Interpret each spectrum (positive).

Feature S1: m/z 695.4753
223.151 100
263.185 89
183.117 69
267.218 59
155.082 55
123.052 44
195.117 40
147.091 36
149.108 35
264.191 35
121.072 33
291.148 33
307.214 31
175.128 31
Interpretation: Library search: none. No formula scored well. It comes off at 6.9 min.

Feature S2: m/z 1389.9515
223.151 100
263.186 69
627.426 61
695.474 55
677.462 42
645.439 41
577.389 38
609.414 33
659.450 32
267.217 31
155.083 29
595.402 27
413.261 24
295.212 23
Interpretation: The ion is C78H133O20+. Some main peaks are unassigned, so the spectrum may be mixed. It comes off at 6.9 min.

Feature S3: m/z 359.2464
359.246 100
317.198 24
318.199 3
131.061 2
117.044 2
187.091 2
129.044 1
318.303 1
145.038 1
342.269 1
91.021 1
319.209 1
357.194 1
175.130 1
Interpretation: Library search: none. Ranked ion formulas (unconfirmed): C20H31N4O2+, score 0.13. Neutral losses: C3H6 to 317.198. It comes off at 6.9 min.

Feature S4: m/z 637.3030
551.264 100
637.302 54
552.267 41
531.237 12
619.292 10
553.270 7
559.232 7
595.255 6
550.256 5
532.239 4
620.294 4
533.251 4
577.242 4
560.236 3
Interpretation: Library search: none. No formula scored well. It comes off at 7.0 min.

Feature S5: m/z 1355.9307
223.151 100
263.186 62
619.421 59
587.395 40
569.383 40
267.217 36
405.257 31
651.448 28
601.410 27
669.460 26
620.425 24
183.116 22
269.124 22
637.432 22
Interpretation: The ion is C74H131O21+. Some main peaks are unassigned, so the spectrum may be mixed. It comes off at 7.0 min.

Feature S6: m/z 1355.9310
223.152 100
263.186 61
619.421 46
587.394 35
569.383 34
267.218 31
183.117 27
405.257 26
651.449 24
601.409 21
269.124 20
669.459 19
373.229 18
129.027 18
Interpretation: The ion is C74H131O21+. Some main peaks are unassigned, so the spectrum may be mixed. It comes off at 7.1 min.

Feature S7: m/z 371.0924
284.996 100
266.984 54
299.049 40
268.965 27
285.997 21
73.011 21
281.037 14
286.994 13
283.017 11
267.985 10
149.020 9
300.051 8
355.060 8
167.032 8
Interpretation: Reads as iron adduct ion (FeC14H23N2O6+). A better scan would help confirm this. It comes off at 7.2 min.

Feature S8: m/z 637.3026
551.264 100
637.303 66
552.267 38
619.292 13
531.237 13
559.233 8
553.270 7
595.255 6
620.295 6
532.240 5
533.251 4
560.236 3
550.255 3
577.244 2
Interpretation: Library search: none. No formula scored well. It comes off at 7.3 min.

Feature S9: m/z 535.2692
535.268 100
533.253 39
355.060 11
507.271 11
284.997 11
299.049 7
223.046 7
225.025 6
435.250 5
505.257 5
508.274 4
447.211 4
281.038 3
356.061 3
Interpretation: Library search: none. No formula scored well. Neutral losses: CO to 507.271, CH2O to 505.257. It comes off at 7.4 min.

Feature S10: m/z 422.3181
422.317 100 C27H40N3O+ (precursor)
380.269 18 C24H34N3O+ (loss of C3H6)
420.339 14
381.273 4
173.073 4
378.291 3 C25H36N3+ (loss of C2H4O)
191.085 3 C15H11+
83.050 1 C5H7O+
379.292 1
175.089 1
407.326 1
109.071 1
353.227 1
185.073 1
Interpretation: Tentative composition C27H40N3O+. A better scan would help confirm this. It comes off at 7.6 min.

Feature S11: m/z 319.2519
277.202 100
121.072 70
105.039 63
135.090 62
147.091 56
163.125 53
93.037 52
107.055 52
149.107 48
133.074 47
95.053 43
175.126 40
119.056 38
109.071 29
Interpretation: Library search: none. No formula scored well. Neutral losses: C3H6 to 277.202. It comes off at 7.6 min.

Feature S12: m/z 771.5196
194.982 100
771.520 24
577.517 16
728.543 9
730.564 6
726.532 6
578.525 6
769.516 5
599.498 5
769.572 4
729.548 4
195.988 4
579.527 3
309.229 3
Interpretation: Tentative composition C40H77NaO10P+. It comes off at 7.6 min.

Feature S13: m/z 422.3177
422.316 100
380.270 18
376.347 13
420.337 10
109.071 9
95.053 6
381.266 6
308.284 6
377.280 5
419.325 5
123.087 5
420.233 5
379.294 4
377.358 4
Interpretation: Tentative composition C27H40N3O+. A better scan would help confirm this. It comes off at 7.7 min.

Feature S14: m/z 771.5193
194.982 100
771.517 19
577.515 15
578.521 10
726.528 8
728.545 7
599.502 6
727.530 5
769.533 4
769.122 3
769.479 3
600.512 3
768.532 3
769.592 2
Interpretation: Tentative composition C40H77NaO10P+. It comes off at 7.7 min.

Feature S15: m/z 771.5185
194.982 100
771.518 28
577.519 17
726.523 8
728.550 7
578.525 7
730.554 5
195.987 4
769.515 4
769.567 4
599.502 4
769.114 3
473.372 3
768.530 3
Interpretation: Tentative composition C40H77NaO10P+. It comes off at 7.7 min.

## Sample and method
Source: Rivulariaceae (cyanobacteria)
MS platform: maXis
Sample: method: C18 reversed phase LC-MS/MS, maXis Q-TOF, ESI; extract: crude extract
Study: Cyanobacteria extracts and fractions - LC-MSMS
Keywords: Rivulariaceae, Cyanobacteria
